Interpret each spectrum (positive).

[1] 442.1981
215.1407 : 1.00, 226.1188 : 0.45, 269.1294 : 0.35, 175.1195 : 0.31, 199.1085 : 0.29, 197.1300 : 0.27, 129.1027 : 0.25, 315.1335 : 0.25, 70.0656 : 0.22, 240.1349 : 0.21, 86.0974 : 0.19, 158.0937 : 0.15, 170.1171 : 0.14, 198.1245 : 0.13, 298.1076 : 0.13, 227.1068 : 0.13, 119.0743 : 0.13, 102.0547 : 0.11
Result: Low-mass fragments fit 129.1027 C6H13N2O+, 102.0547 C4H8NO2+, 86.0974 C5H12N+, 70.0656 C4H8N+. Commonly read as 86.0974 (leucine or isoleucine immonium), 70.0656 (proline immonium), though other structures fit. Observed at 153 s.

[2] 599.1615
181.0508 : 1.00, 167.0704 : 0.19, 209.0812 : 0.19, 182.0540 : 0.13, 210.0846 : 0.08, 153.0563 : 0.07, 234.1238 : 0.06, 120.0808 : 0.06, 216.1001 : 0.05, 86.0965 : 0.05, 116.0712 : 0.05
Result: Low-mass fragments fit 120.0808 C8H10N+, 86.0965 C5H12N+. Observed at 196 s.

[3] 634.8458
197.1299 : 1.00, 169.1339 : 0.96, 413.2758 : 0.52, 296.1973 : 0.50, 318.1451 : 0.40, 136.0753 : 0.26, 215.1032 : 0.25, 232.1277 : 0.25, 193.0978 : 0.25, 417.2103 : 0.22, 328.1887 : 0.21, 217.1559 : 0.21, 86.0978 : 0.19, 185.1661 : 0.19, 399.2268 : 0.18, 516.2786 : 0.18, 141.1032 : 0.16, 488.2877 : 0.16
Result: Low-mass fragments fit 141.1032 C7H13N2O+. Observed at 202 s.

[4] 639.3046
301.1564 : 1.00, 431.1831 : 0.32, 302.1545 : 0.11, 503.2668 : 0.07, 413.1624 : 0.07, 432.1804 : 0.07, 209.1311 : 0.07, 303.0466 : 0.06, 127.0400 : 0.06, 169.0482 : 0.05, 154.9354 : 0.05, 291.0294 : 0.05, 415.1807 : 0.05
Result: Low-mass fragments fit 127.0400 C6H7O3+. Formula candidates: C36H44N2NaO7+ (95% of fragment height). Observed at 306 s.

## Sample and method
Sample origin: Acinonyx jubatus
MS platform: maXis
Run details: method: C18 UHPLC, maXis Q-TOF, positive mode; treatment: beef-only diet; material: feces; extract: 50% methanol
Dataset: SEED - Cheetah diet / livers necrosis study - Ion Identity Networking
Keywords: cheetah, liver, diet, food, fecal
